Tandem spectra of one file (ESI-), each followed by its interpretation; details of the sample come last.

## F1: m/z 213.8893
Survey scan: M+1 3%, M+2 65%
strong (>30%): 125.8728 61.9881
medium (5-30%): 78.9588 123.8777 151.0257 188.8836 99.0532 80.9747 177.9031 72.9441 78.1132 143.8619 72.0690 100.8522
Reads as inorganic or metal-containing ion. Eluted at 1.7 min. CE 35.

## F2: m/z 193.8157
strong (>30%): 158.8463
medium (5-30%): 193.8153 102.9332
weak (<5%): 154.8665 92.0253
Reads as inorganic or metal-containing ion. This scan alone may not settle the call. Eluted at 1.7 min. CE 35.

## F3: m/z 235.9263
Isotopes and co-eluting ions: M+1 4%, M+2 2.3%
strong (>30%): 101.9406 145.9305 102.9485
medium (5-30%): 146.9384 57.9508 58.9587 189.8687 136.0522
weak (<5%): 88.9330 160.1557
Reads as inorganic or metal-containing ion. Eluted at 1.7 min. CE 35.

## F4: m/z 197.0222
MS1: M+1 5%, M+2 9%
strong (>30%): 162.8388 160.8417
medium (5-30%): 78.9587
Reads as inorganic or metal-containing ion. Eluted at 1.7 min. CE 35.

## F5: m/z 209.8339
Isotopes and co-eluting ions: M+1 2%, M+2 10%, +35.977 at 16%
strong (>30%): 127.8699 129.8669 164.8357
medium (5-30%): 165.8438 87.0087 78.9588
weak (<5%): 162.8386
Reads as inorganic or metal-containing ion. Eluted at 1.7 min. CE 35.

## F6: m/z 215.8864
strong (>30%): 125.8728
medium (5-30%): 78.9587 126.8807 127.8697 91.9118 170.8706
Reads as inorganic or metal-containing ion. The spectrum may be mixed. Eluted at 1.7 min. CE 35.

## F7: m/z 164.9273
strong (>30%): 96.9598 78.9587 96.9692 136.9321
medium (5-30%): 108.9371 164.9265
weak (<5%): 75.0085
Reads as inorganic or metal-containing ion. The spectrum may be mixed. Eluted at 1.7 min. CE 35.

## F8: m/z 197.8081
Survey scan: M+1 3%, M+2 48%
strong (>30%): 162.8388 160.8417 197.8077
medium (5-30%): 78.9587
Reads as inorganic or metal-containing ion. Eluted at 1.7 min. CE 35.

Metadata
Source: Homo sapiens
Mass spectrometer: Thermo Fusion Tribrid Orbitrap
Preparation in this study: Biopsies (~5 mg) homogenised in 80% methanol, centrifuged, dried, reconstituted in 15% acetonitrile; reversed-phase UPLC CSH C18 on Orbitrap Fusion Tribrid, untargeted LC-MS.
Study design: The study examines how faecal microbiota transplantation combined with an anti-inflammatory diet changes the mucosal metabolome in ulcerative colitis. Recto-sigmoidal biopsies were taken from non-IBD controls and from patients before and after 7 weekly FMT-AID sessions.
This injection: material: colon biopsy; treatment: none (non-IBD control); clinical group: non-IBD control; factor: Control
Dataset: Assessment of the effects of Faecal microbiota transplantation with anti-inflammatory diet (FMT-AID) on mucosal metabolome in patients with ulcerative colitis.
